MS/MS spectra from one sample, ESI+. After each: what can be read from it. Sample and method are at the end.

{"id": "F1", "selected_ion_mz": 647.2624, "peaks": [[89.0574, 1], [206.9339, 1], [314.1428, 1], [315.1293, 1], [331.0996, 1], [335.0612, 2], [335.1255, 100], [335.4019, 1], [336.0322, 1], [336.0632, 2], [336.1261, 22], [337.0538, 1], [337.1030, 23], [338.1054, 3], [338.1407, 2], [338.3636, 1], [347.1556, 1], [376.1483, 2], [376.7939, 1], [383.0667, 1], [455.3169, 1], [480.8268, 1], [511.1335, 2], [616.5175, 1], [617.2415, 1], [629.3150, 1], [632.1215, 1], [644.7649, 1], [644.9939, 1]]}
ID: Composition C38H40NaO8+; not identified further. This scan alone may not settle the call. Estimated probability 0.93. It comes off at 407 s.
Annotated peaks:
335.1255 C19H20NaO4+

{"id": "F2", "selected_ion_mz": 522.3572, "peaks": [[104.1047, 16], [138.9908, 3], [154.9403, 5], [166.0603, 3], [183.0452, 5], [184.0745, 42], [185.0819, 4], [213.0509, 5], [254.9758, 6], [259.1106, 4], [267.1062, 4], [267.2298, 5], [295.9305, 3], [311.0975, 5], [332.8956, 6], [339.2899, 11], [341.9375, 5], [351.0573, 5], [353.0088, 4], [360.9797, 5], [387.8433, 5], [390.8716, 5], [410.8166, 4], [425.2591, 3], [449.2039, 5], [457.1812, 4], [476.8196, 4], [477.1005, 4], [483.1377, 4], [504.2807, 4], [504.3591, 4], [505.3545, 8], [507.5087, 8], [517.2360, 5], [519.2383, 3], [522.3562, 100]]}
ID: Composition C26H53NO7P+; not identified further. It comes off at 453 s.

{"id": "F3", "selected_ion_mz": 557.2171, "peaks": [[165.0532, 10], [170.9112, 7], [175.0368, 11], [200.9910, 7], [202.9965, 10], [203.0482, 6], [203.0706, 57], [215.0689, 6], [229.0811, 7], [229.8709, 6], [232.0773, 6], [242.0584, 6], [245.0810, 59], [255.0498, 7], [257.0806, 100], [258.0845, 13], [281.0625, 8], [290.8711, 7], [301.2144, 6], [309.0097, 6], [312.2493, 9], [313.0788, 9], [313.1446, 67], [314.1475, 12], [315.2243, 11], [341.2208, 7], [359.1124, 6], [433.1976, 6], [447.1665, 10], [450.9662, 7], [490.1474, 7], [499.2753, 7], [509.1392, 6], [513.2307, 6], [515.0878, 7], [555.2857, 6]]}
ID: Likely formula C33H32O8 ([M+H]+, ion C33H33O8+). This scan alone may not settle the call. Estimated probability 0.91. It comes off at 484 s.
Candidates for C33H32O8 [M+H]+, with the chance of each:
C=CC(C)(C)c1c2c(c(OC3c4c(ccc5ccc(=O)oc45)OC(C)(C)C3O)c3ccc(=O)oc13)C=CC(C)(C)O2 (0.17)
none of these (0.83)
Annotated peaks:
203.0706 C12H11O3+
245.0810 C14H13O4+
255.0498 C11H11O7+
257.0806 C15H13O4+
313.1446 C19H21O4+
359.1124 C19H19O7+

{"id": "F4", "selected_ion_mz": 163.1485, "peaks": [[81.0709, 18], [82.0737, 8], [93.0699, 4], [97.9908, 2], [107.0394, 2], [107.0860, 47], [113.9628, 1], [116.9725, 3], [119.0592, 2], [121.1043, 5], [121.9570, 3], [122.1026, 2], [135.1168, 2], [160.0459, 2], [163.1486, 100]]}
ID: Composition C12H19+; not identified further. This scan alone may not settle the call. Estimated probability 0.98. It comes off at 481 s.
Annotated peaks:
81.0709 C6H9+
93.0699 C7H9+
107.0860 C8H11+
135.1168 C10H15+
163.1486 C12H19+ precursor

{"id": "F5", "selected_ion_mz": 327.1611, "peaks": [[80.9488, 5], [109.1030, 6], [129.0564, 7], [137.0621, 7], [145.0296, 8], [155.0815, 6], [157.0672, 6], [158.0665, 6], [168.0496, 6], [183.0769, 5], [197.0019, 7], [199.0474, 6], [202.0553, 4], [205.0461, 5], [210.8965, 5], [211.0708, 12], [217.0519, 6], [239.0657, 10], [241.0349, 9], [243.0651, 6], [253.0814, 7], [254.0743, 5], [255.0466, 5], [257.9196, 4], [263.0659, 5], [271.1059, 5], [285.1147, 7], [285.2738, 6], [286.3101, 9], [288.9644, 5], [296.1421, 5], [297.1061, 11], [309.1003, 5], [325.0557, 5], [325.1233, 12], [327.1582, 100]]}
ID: Ion formula probably C20H23O4+. This scan alone may not settle the call. It comes off at 415 s.

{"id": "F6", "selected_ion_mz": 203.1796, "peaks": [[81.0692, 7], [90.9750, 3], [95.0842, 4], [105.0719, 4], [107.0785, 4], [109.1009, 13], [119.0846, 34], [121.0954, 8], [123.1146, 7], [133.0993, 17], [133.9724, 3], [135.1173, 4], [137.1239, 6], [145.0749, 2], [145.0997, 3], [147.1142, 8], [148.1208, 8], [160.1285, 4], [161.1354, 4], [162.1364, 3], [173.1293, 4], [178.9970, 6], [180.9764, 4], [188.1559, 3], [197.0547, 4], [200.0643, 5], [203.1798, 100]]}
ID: Composition C15H23+; not identified further. It comes off at 481 s.

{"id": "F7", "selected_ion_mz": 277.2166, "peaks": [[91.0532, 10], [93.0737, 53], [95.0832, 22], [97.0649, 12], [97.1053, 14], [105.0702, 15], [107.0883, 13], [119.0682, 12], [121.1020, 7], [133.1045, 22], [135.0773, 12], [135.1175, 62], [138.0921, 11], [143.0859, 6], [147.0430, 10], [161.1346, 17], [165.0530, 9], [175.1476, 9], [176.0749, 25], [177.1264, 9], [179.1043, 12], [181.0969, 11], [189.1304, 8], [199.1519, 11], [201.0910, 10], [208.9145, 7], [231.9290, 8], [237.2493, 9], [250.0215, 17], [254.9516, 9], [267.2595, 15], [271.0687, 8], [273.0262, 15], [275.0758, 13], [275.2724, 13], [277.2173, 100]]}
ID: Composition C18H29O2+; not identified further. Much of the strong signal is not assigned to this ion. It comes off at 405 s.

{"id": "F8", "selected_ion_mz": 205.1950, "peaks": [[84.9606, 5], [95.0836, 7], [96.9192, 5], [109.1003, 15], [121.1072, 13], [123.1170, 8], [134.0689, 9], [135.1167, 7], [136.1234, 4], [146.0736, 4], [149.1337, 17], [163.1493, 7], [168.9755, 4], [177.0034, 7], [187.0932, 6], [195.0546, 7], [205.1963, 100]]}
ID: Composition C15H25+; not identified further. It comes off at 418 s.

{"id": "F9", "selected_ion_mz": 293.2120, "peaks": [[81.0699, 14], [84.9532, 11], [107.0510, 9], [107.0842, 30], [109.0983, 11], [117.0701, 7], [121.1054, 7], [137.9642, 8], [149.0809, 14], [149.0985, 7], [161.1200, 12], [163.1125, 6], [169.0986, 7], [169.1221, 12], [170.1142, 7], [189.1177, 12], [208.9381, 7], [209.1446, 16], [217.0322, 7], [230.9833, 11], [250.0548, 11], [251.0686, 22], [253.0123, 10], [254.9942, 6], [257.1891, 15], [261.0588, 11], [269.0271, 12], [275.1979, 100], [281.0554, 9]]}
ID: Likely formula C18H28O3 ([M+H]+, ion C18H29O3+). It comes off at 425 s.

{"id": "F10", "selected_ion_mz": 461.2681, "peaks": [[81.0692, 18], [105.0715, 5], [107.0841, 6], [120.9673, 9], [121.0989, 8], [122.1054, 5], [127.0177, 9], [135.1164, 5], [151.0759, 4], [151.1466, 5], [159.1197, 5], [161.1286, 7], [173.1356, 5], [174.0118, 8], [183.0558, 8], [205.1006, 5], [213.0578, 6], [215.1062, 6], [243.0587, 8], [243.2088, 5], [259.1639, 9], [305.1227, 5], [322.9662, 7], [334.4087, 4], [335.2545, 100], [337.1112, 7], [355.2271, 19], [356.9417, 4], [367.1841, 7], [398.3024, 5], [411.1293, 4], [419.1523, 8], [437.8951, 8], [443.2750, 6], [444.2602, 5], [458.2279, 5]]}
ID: Ion formula probably C23H42O7P+. This scan alone may not settle the call. It comes off at 448 s.

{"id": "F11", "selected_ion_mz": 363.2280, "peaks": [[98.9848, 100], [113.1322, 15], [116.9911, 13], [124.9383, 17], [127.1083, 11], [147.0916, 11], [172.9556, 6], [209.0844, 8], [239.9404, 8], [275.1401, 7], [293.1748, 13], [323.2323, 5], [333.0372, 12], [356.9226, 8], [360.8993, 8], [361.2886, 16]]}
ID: Ion formula probably C16H37NaO5P+. Another ion of the same compound would help confirm this. Estimated probability 0.66. It comes off at 467 s.
Annotated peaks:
113.1322 C8H17+

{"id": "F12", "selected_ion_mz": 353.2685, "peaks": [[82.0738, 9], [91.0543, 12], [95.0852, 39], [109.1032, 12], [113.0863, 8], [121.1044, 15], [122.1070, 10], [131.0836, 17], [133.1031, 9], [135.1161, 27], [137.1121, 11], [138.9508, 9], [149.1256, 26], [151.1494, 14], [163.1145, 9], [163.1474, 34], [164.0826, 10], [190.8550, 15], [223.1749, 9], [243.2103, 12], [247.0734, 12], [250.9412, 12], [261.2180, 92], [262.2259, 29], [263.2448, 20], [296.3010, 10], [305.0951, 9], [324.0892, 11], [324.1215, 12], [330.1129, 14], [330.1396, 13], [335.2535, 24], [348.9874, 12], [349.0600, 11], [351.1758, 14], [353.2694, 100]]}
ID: Composition C21H37O4+; not identified further. Much of the strong signal is not assigned to this ion. It comes off at 411 s.

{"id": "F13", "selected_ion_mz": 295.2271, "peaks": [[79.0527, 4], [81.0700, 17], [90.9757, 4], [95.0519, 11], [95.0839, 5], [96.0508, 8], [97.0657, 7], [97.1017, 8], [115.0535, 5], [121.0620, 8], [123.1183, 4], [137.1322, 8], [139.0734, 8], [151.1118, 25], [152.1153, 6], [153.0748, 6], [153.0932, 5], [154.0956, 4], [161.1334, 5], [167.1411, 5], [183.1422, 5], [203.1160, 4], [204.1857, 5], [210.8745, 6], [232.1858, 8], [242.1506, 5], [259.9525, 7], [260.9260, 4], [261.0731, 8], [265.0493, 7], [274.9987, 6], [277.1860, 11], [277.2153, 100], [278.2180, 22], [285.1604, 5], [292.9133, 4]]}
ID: Composition C18H31O3+; not identified further. Estimated probability 1.00. It comes off at 456 s.
Annotated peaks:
81.0700 C6H9+
97.0657 C6H9O+
97.1017 C7H13+
115.0535 C9H7+
137.1322 C10H17+
151.1118 C10H15O+
161.1334 C12H17+
277.2153 C18H29O2+

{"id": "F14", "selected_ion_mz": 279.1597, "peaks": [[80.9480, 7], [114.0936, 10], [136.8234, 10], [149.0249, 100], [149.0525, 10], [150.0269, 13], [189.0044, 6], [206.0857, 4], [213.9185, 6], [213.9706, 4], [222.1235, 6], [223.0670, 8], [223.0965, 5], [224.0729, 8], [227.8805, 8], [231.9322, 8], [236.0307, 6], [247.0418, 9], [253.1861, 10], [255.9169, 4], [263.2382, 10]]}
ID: Likely formula C16H22O4 ([M+H]+, ion C16H23O4+). Much of the strong signal is not assigned to this ion. It comes off at 465 s.

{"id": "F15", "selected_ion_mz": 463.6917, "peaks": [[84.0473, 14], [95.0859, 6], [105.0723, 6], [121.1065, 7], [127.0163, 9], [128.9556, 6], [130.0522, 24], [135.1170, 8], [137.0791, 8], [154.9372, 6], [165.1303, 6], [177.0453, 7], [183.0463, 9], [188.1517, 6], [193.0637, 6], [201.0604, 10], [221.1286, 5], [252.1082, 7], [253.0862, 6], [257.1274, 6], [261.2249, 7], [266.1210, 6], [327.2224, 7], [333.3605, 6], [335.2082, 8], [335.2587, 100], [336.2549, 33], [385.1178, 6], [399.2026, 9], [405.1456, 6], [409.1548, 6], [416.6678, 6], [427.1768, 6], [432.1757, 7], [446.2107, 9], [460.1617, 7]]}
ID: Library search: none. No confident formula. Low-mass fragments fit 135.1170 C10H15+, 95.0859 C7H11+. It comes off at 444 s.

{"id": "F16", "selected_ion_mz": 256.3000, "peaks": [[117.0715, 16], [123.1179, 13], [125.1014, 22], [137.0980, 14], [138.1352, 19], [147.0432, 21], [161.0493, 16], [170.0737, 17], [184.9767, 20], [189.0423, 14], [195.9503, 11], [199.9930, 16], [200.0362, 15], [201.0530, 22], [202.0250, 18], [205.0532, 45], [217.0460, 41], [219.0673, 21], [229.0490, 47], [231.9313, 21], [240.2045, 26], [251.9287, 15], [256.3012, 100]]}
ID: Ion formula probably C17H38N+. Much of the strong signal is not assigned to this ion. It comes off at 472 s.

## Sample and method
Source: Citrus sinensis
Mass spectrometer: maXis 4G
Preparation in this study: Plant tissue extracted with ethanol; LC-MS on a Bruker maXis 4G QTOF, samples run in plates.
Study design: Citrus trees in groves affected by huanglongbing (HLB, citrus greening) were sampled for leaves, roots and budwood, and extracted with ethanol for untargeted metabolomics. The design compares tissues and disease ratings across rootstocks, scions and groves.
Hlb disease rating: 4
Strain: Valencia
Health: Sick
Material: Budwood
Genotype: rootstock: Swingle
Project: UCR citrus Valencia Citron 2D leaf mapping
